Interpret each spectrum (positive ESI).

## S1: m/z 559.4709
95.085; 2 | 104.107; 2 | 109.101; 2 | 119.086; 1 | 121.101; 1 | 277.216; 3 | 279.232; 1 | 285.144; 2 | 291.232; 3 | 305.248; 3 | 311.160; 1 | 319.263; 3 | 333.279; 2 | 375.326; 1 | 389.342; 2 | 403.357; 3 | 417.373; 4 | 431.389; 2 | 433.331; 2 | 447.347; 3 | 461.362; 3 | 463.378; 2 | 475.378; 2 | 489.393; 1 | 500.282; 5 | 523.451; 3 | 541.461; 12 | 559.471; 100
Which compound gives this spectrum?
Ion formula probably C36H63O4+. Estimated probability 0.60. It comes off at 8.3 min.
Peaks:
- 95.085 C7H11+
- 109.101 C8H13+
- 119.086 C9H11+
- 121.101 C9H13+
- 277.216 C18H29O2+
- 279.232 C18H31O2+
- 291.232 C19H31O2+
- 305.248 C20H33O2+
- 319.263 C21H35O2+
- 333.279 C22H37O2+
- 375.326 C25H43O2+
- 389.342 C26H45O2+
- 403.357 C27H47O2+
- 417.373 C28H49O2+
- 431.389 C29H51O2+
- 433.331 C27H45O4+
- 447.347 C28H47O4+
- 461.362 C29H49O4+
- 463.378 C29H51O4+
- 475.378 C30H51O4+
- 489.393 C31H53O4+
- 523.451 C36H59O2+
- 541.461 C36H61O3+
- 559.471 C36H63O4+ precursor

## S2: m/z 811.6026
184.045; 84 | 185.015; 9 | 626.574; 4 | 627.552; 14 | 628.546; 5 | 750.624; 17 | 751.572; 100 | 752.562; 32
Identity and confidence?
Ion formula probably C46H85NO8P+. What was isolated is the M+1 isotope of that ion. It comes off at 20.8 min.

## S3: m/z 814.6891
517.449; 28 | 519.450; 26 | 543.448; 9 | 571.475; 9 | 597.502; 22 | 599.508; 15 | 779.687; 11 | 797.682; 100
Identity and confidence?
Ion formula probably C51H92NO6+. It comes off at 25.5 min.

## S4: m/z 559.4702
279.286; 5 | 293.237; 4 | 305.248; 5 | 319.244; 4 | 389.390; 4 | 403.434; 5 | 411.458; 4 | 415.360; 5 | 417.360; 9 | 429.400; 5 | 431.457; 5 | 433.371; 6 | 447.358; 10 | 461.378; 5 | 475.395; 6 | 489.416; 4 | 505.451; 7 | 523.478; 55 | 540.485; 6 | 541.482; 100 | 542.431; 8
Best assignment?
The ion is C36H63O4+. A better scan would help confirm this. Much of the strong signal is not assigned to this ion. It comes off at 10.1 min.

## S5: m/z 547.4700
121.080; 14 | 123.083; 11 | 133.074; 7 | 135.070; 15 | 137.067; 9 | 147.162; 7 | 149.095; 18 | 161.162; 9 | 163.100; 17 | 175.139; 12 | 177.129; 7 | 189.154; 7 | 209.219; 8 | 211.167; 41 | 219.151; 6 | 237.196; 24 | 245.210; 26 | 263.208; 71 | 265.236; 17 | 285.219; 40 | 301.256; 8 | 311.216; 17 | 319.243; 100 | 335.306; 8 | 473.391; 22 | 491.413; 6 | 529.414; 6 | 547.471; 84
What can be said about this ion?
The ion is C35H63O4+. A better scan would help confirm this. Much of the strong signal is not assigned to this ion. It comes off at 27.1 min.

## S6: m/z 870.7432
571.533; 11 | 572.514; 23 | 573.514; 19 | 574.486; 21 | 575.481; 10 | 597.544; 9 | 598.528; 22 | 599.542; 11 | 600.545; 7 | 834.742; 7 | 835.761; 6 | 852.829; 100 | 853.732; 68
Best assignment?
Ion formula probably C55H98NO6+. What was isolated is the M+2 isotope of that ion. It comes off at 26.2 min.

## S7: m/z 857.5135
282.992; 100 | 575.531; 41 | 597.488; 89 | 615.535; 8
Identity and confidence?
Tentatively the lipid PI 34:2 (C43H79O13P, [M+Na]+). A better scan would help confirm this. Estimated probability 0.69. It comes off at 15.0 min.
Peaks:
- 597.488 C39H65O4+
- 615.535 C40H71O4+

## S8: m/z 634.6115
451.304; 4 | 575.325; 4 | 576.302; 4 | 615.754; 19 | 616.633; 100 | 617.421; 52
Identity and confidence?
Ion formula probably C41H80NO3+. A better scan would help confirm this. Much of the strong signal is not assigned to this ion. It comes off at 24.0 min.

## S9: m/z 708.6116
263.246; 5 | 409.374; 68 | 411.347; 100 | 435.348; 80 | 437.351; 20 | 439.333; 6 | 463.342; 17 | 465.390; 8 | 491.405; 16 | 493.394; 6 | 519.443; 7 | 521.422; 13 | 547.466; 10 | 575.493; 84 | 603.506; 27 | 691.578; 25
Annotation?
C43H82NO6+; most likely C43H78O6 as [M+NH4]+. No structure assigned. It comes off at 24.6 min.

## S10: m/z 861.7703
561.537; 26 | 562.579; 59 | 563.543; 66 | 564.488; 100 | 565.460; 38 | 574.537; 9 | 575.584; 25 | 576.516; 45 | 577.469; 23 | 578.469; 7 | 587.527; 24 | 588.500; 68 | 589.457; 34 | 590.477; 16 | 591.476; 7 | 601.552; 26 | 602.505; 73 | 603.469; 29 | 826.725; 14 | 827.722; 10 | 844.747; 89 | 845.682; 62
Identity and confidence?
The ion is C54H102NO6+. What was isolated is the M+1 isotope of that ion. It comes off at 27.3 min.

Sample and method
Organism or sample type: Homo sapiens
Method: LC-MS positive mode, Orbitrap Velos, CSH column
Material: plasma
Extract: modified Folch chloroform/methanol
Project: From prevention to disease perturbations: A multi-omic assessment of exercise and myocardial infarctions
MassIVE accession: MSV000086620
